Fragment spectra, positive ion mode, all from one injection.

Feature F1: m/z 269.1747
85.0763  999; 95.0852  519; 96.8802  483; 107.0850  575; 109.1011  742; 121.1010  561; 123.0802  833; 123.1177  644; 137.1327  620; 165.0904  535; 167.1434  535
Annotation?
Precursor loses C5H8O4 to 137.1327, C6H10O4 to 123.1177. Main product ions: 137.1327 C10H17+, 123.0802 C8H11O+, 109.1011 C8H13+. Tentative composition C15H25O4+. Estimated probability 0.71. The spectrum may be mixed. RT = 1.4 min Energy setting: 30.

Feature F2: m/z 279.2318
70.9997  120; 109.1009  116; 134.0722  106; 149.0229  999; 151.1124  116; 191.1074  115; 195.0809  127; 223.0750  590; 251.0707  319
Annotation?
Composition C18H31O2+; not identified further. A better scan would help confirm this. Some main peaks are unassigned, so the spectrum may be mixed. The spectrum may be mixed. RT = 1.4 min Energy setting: 30.

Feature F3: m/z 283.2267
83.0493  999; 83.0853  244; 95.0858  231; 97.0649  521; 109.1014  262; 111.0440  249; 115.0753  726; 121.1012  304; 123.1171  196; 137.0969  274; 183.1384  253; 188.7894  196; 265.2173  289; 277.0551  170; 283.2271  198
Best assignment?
Fragment formulas: 183.1384 C11H19O2+, 121.1012 C9H13+, 115.0753 C6H11O2+, 109.1014 C8H13+, 97.0649 C6H9O+, 83.0493 C5H7O+. Tentative composition C17H31O3+. Estimated probability 0.78. The spectrum may be mixed. RT = 1.4 min Energy setting: 30.
Structure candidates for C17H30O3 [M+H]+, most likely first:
  Listenolide, CCCCCCCCCCCC=C1C(=O)OC(C)C1O: 0.17
  pseudopyronine B, CCCCCCCC1=CC(=O)C(O)(CCCCCC)O1: 0.07
  oxacyclooctadecane-2,16-dione, O=C1CCCCCCCCCCCCCC(=O)OCC1: 0.04
  not listed: 0.72

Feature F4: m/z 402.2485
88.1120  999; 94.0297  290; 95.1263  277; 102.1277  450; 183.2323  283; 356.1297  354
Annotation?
Tentative composition C20H36NO7+. This ion alone may not settle the call. Estimated probability 0.70. The spectrum may be mixed. RT = 1.4 min Energy setting: 30.

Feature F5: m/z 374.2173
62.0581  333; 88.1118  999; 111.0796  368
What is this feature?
Tentative composition C18H32NO7+. A better scan would help confirm this. Estimated probability 0.85. The spectrum may be mixed. RT = 1.4 min Energy setting: 30.

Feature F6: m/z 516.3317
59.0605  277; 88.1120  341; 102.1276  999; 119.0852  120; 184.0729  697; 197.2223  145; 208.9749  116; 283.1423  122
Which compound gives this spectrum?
Fragments with one fitting formula: 102.1276 C6H16N+, 88.1120 C5H14N+, 59.0605 C2H7N2+. Formula: undetermined. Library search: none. The spectrum may be mixed. RT = 1.4 min Energy setting: 30.

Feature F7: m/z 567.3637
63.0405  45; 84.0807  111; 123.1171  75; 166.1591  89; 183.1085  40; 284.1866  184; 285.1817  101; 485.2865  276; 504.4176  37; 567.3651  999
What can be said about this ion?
The ion at 284.1866 would be the monomer if this is a proton-bound dimer. Fragments with one fitting formula: 166.1591 C11H20N+, 123.1171 C9H15+, 84.0807 C5H10N+. Formula: undetermined. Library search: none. RT = 1.4 min Energy setting: 30.

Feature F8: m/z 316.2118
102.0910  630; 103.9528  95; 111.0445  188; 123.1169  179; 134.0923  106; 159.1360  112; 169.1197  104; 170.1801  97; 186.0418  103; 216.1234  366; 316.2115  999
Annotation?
[M+H]+ of C16H29NO5; best candidate, uncertain: COC(=O)CCC(=O)OCCN1C(C)(C)CC(O)CC1(C)C. Estimated probability 0.53. RT = 1.4 min Energy setting: 30.
Structure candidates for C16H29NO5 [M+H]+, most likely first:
  COC(=O)CCC(=O)OCCN1C(C)(C)CC(O)CC1(C)C: 0.53
  not listed: 0.47

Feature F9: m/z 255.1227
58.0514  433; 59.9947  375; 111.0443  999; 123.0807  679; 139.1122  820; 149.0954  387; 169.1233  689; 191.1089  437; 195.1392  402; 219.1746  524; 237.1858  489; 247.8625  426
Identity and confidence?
Precursor loses C3H2O3 to 169.1233, C5H8O4 to 123.0807. Tentative composition C13H19O5+. A better scan would help confirm this. The spectrum may be mixed. RT = 1.4 min Energy setting: 30.

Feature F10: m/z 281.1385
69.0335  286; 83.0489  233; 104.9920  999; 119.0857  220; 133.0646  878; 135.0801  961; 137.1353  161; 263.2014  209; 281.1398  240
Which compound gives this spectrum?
Precursor loses C6H10O4 to 135.0801. Tentative composition C15H21O5+. Estimated probability 0.81. The spectrum may be mixed. RT = 1.4 min Energy setting: 30.
Structure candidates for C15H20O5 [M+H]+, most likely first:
  Phaseic acid, CC(C=CC1(O)C2(C)COC1(C)CC(=O)C2)=CC(=O)O: 0.20
  not listed: 0.80

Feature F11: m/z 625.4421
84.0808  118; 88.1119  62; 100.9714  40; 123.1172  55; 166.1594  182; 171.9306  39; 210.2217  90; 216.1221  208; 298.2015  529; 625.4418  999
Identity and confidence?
Fragments with one fitting formula: 88.1119 C5H14N+, 84.0808 C5H10N+. Formula: undetermined. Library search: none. RT = 1.4 min Energy setting: 30.

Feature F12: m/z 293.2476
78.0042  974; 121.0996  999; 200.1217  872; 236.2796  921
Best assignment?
Tentative composition C19H33O2+. A better scan would help confirm this. Some main peaks are unassigned, so the spectrum may be mixed. The spectrum may be mixed. RT = 1.4 min Energy setting: 30.

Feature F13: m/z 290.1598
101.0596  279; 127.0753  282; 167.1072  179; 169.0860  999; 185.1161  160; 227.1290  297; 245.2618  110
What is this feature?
Likely formula C13H20O6 ([M+NH4]+, ion C13H24NO6+). Estimated probability 0.85. RT = 1.4 min Energy setting: 30.

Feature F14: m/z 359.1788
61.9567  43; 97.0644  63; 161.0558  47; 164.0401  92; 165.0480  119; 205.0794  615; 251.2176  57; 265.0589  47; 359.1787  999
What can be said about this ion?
Fragments with one fitting formula: 97.0644 C6H9O+. Formula candidates: C20H27N2O2S+ (score 0.89, explains 66%). Top candidate: [M+H]+ of C20H26N2O2S. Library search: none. RT = 1.4 min Energy setting: 30.

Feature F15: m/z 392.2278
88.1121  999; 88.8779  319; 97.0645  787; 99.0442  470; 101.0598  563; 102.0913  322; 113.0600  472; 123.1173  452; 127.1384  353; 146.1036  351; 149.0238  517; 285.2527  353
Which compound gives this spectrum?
Tentative composition C18H34NO8+. A better scan would help confirm this. Estimated probability 0.73. The spectrum may be mixed. RT = 1.4 min Energy setting: 30.

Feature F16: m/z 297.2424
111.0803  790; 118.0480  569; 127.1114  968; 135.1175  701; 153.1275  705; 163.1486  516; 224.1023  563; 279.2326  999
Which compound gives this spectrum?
Precursor loses H2O to 279.2326. Fragment formulas: 153.1275 C10H17O+, 127.1114 C8H15O+, 111.0803 C7H11O+. Composition C18H33O3+; not identified further. Estimated probability 1.00. The spectrum may be mixed. RT = 1.4 min Energy setting: 30.

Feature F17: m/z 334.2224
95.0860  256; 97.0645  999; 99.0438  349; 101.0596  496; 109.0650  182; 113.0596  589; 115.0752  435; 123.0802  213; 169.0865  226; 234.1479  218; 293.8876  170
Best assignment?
Composition C16H32NO6+; not identified further. A better scan would help confirm this. Estimated probability 0.93. The spectrum may be mixed. RT = 1.4 min Energy setting: 30.

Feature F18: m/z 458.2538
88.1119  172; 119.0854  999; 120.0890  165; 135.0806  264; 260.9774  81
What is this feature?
Fragments with one fitting formula: 135.0806 C9H11O+, 119.0854 C9H11+, 88.1119 C5H14N+. Formula: undetermined. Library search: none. The spectrum may be mixed. RT = 1.4 min Energy setting: 30.

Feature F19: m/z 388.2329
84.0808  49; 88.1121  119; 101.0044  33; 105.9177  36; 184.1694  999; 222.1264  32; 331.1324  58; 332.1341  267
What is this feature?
Tentative composition C19H34NO7+. This ion alone may not settle the call. Estimated probability 0.77. The spectrum may be mixed. RT = 1.4 min Energy setting: 30.

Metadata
Organism: Caenorhabditis elegans
MS platform: Thermo Orbitrap ID-X Tribrid
This injection: genotype: osm-8(dr170) mutant; method: positive mode lipidomics, C18; material: whole worms (day 1 adults); medium: NGM plates with OP50, 51 mM NaCl; time: day 1 adult; chromatography: Reversed phase; Thermo Accucore Vanquish C18+ UHPLC (100 x 2.1mm, 1.5um)
Project: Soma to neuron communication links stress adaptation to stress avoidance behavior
